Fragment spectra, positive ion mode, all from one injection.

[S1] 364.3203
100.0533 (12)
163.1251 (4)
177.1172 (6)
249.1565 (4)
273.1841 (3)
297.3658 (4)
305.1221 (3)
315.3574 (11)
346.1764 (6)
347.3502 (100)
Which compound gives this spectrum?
Ion formula probably C23H42NO2+. Much of the strong signal is not assigned to this ion. Retention 2369 s.

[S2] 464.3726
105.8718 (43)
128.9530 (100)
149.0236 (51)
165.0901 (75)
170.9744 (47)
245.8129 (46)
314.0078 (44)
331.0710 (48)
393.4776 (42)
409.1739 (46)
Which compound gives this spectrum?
Fragment formulas: 165.0901 C10H13O2+, 149.0236 C8H5O3+. Ion formula probably C28H50NO4+. Retention 2371 s.

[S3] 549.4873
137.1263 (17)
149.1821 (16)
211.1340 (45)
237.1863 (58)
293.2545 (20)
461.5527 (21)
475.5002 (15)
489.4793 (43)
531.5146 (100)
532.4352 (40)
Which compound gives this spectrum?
Ion formula probably C35H65O4+. This scan alone may not settle the call. Much of the strong signal is not assigned to this ion. Retention 2376 s.

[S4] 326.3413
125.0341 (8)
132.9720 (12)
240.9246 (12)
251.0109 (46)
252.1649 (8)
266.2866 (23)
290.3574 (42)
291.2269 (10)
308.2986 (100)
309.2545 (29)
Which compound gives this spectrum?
Fragments with one fitting formula: 125.0341 C5H5N2O2+. No formula scored well. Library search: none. Retention 2385 s.

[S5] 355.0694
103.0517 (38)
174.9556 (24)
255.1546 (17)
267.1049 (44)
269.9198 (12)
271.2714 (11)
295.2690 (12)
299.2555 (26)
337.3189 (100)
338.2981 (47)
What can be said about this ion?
Reads as siloxane background ion. This scan alone may not settle the call. Retention 2407 s.

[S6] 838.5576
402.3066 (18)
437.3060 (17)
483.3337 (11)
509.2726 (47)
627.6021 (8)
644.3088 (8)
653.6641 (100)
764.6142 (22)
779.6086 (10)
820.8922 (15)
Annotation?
Ion formula probably C46H81NO10P+. Much of the strong signal is not assigned to this ion. Retention 2413 s.

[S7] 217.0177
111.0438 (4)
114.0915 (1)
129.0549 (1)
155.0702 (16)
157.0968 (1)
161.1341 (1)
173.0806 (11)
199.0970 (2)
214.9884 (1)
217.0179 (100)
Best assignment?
Fragments with one fitting formula: 111.0438 C6H7O2+. No formula scored well. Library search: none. Retention 2423 s.

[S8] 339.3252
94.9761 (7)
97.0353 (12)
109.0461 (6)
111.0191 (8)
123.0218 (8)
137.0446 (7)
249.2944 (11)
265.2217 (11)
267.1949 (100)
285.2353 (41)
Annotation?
The ion is C22H43O2+. This scan alone may not settle the call. Much of the strong signal is not assigned to this ion. Retention 2427 s.

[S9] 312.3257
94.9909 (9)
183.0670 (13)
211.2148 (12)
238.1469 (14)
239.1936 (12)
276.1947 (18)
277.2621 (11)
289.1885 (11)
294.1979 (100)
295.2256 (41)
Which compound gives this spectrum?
Ion formula probably C20H42NO+. This scan alone may not settle the call. Much of the strong signal is not assigned to this ion. Retention 2430 s.

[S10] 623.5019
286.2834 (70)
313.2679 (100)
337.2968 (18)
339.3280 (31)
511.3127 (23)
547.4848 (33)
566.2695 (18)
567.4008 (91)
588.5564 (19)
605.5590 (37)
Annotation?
The ion is C41H67O4+. This scan alone may not settle the call. Much of the strong signal is not assigned to this ion. Retention 2438 s.

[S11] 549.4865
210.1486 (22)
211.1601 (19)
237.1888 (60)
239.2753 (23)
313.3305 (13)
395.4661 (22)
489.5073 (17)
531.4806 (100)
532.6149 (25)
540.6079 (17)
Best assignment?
The ion is C35H65O4+. This scan alone may not settle the call. Retention 2441 s.

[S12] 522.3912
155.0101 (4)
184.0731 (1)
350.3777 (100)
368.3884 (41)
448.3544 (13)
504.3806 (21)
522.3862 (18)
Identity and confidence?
Precursor loses H2O to 504.3806. Tentatively the lipid LPE O-22:1 (C27H56NO6P, [M+H]+). Retention 2472 s.

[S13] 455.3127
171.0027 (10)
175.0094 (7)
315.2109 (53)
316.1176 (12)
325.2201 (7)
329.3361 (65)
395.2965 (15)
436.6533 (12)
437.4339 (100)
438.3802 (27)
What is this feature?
Ion formula probably C27H44NaO4+. This scan alone may not settle the call. Retention 2496 s.

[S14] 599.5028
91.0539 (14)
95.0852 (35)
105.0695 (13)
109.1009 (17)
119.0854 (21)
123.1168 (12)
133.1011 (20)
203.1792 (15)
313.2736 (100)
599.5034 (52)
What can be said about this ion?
Main product ions: 313.2736 C19H37O3+, 133.1011 C10H13+, 119.0854 C9H11+, 95.0852 C7H11+. Ion formula probably C39H67O4+. Retention 2496 s.

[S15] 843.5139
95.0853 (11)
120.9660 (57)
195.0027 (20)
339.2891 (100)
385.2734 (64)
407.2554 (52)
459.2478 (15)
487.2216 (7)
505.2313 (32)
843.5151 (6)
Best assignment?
Fragments: 505.2313 C25H39NaO7P+, 459.2478 C21H41NaO7P+, 385.2734 C25H37O3+, 339.2891 C21H39O3+, 195.0027 C3H9NaO6P+, 95.0853 C7H11+. Ion formula probably C46H77NaO10P+. Retention 2509 s.

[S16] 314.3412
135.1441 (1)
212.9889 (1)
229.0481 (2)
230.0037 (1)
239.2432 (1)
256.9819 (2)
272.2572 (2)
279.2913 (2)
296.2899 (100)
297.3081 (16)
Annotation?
Ion formula probably C20H44NO+. This scan alone may not settle the call. Much of the strong signal is not assigned to this ion. Retention 2515 s.

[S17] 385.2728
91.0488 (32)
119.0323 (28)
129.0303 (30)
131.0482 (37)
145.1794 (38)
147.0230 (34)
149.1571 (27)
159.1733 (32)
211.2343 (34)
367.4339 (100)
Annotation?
Ion formula probably C25H37O3+. Much of the strong signal is not assigned to this ion. Retention 2533 s.

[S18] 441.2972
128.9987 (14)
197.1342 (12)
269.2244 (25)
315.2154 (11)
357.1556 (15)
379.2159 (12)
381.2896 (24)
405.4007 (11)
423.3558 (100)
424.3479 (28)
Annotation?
Ion formula probably C26H42NaO4+. This scan alone may not settle the call. Much of the strong signal is not assigned to this ion. Retention 2534 s.

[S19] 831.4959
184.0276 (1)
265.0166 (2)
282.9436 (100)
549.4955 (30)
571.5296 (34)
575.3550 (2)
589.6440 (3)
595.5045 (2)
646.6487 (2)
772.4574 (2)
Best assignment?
Ion formula probably C41H77NaO13P+. This scan alone may not settle the call. Retention 2564 s.

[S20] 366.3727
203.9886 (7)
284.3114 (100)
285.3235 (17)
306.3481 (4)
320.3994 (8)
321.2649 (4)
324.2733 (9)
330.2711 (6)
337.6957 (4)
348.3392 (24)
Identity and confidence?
Ion formula probably C24H48NO+. This scan alone may not settle the call. Much of the strong signal is not assigned to this ion. Retention 2571 s.

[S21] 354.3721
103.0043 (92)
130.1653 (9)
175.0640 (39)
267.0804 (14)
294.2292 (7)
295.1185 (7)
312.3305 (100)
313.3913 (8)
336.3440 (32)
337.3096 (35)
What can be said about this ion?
Ion formula probably C23H48NO+. This scan alone may not settle the call. Much of the strong signal is not assigned to this ion. Retention 2584 s.

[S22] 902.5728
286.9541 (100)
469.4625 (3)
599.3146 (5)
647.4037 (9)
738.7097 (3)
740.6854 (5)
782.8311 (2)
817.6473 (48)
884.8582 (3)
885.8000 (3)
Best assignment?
The ion is C47H85NO13P+. Another ion of the same compound would help confirm this. Much of the strong signal is not assigned to this ion. Retention 2586 s.

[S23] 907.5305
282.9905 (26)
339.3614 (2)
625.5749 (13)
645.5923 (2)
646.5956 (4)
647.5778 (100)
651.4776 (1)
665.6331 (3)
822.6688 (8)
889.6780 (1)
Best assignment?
Ion C47H81NaO13P+, likely [M+Na]+ of C47H81O13P; structure open. Class: Glycerophospholipids. This scan alone may not settle the call. Retention 2589 s.

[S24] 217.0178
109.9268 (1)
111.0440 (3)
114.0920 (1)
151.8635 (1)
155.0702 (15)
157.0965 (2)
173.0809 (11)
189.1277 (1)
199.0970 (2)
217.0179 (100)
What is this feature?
Fragments with one fitting formula: 111.0440 C6H7O2+. No formula scored well. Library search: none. Retention 2610 s.

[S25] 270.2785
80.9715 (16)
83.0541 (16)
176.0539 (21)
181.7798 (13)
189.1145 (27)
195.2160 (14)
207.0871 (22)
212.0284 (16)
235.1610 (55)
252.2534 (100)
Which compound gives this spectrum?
Ion formula probably C17H36NO+. This scan alone may not settle the call. Much of the strong signal is not assigned to this ion. Retention 2615 s.

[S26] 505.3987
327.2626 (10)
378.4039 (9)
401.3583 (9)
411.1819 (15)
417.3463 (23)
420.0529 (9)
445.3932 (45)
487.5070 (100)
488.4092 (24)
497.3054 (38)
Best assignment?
Ion formula probably C30H53N2O4+. This scan alone may not settle the call. Retention 2624 s.

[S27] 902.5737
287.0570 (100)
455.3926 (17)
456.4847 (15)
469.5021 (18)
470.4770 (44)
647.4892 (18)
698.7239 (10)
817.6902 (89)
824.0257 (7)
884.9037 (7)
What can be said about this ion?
Ion formula probably C47H85NO13P+. Another ion of the same compound would help confirm this. Retention 2647 s.

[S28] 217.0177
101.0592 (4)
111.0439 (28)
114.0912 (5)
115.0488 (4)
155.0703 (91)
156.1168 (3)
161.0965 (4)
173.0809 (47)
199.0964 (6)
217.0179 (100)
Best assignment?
Fragments with one fitting formula: 111.0439 C6H7O2+. No formula scored well. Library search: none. Retention 2674 s.

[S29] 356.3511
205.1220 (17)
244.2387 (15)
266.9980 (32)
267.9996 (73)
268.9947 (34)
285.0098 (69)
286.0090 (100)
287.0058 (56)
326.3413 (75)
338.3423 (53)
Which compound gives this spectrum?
Precursor loses CH2O to 326.3413. The ion is C22H46NO2+. This scan alone may not settle the call. Retention 2687 s.

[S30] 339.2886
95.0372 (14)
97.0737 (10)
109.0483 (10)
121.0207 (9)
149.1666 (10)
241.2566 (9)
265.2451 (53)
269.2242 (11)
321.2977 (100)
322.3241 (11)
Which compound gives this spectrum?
The ion is C21H39O3+. This scan alone may not settle the call. Much of the strong signal is not assigned to this ion. Retention 2689 s.

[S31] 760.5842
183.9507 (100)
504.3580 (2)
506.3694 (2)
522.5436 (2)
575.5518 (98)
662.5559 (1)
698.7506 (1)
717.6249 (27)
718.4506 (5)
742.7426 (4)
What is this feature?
The ion is C42H83NO8P+. This scan alone may not settle the call. Much of the strong signal is not assigned to this ion. Retention 2692 s.

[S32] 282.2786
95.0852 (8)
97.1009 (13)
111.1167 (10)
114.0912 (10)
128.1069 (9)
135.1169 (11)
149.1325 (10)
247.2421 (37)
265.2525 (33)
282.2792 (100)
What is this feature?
Precursor loses NH3 to 265.2525, H2O + NH3 to 247.2421. Tentatively the lipid FA 18:1 amide (C18H35NO, [M+H]+). Retention 2702 s.

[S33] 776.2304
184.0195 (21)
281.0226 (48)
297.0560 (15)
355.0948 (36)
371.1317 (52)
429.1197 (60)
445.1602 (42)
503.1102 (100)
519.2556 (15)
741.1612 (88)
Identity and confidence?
Reads as siloxane background ion. This scan alone may not settle the call. Retention 2741 s.

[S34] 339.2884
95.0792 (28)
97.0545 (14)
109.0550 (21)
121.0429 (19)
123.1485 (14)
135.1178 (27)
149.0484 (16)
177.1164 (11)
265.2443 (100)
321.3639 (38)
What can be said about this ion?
Ion formula probably C21H39O3+. This scan alone may not settle the call. Much of the strong signal is not assigned to this ion. Retention 2764 s.

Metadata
Organism or sample type: Homo sapiens
Acquired on: LTQ Orbitrap Velos
Treatment: icMERS-CoV infection
Method: lipidomics, positive mode
Time: 3 hours
Material: Calu-3 2B4 cells
Title: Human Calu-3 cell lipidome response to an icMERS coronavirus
